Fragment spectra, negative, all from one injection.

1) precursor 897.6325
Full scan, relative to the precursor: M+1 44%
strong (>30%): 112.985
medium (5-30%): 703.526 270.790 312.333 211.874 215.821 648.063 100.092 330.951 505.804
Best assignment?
Composition C47H91N2NaO10P-; not identified further. Another ion of the same compound would help confirm this. Elutes at 11.2 min.

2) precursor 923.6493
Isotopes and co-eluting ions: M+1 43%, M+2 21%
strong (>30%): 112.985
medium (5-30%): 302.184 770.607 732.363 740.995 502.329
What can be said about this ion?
Composition C49H93N2NaO10P-; not identified further. Another ion of the same compound would help confirm this. Elutes at 11.2 min.

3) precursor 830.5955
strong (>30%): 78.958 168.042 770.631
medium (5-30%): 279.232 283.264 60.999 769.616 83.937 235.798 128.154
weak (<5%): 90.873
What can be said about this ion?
Composition C45H85NO10P-; not identified further. A better scan would help confirm this. The spectrum may be mixed. Elutes at 11.3 min.

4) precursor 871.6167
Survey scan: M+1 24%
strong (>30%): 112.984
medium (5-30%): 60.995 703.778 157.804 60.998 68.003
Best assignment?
Ion formula probably C45H89N2NaO10P-. Another ion of the same compound would help confirm this. Elutes at 11.3 min.

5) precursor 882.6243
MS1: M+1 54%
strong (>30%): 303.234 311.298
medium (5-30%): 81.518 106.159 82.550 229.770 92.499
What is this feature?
Probably PC 40:4, C48H88NO8P, as [M+HCOO]-. Confidence 0.82. Elutes at 11.3 min.

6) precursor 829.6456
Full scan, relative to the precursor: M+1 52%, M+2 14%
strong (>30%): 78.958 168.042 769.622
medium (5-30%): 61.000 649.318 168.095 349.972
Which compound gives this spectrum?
Ion formula probably C46H90N2O8P-. Another ion of the same compound would help confirm this. Elutes at 11.3 min.

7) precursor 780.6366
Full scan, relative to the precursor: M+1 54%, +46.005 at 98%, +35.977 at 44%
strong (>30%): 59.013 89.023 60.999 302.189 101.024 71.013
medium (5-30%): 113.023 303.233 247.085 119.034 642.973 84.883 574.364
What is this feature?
Ion formula probably C46H86NO8-. Another ion of the same compound would help confirm this. Elutes at 11.3 min.

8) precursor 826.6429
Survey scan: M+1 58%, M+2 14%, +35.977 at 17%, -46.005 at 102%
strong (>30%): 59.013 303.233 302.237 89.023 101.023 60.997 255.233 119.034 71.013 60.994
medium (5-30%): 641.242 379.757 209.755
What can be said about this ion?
Composition C47H88NO10-; not identified further. Another ion of the same compound would help confirm this. Elutes at 11.3 min.

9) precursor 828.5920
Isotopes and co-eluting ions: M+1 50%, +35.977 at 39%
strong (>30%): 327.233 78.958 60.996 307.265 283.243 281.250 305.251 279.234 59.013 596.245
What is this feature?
A weak lead: PE O-44:8, C49H84NO7P, [M-H]-. A better scan would help confirm this. Confidence 0.54. Elutes at 11.4 min.

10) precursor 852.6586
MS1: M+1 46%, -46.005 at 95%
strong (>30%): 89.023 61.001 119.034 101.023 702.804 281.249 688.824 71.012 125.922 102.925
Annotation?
Ion formula probably C49H90NO10-. Much of the strong signal is not assigned to this ion. Elutes at 11.4 min.

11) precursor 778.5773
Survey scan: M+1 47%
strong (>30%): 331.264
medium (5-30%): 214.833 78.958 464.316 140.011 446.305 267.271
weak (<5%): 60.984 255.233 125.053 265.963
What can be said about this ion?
A weak lead: PE O-40:5, C45H82NO7P, [M-H]-. Confidence 0.50. Elutes at 11.4 min.

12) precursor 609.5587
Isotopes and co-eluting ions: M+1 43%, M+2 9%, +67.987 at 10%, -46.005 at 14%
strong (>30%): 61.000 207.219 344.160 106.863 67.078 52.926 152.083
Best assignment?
Composition C37H73N2O4-; not identified further. Another ion of the same compound would help confirm this. Much of the strong signal is not assigned to this ion. Elutes at 11.4 min.

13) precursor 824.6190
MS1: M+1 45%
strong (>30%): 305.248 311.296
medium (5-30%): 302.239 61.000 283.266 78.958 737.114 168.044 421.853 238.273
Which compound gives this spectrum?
Composition C47H87NO8P-; not identified further. Another ion of the same compound would help confirm this. Elutes at 11.4 min.

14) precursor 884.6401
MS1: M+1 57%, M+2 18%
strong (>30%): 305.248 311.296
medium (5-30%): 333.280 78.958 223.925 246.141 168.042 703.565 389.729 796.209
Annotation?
Composition C49H91NO10P-; not identified further. A better scan would help confirm this. Elutes at 11.4 min.

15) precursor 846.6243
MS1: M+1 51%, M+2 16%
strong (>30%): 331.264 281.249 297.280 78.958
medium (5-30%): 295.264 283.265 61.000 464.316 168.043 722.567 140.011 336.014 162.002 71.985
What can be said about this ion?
Ion C46H89NO10P-, likely [M+HCOO]- of C45H88NO8P; structure open. A better scan would help confirm this. Confidence 0.90. Elutes at 11.5 min.

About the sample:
Source: Mus musculus
Instrument: Thermo Q Exactive HF-X Orbitrap
Genotype: p53 K316P mutant
Method: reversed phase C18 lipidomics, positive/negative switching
Material: liver
Extract: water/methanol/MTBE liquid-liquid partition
Strain: C57BL/6J
Sample metadata: experimental factor(s): p53 K316P m/m
Data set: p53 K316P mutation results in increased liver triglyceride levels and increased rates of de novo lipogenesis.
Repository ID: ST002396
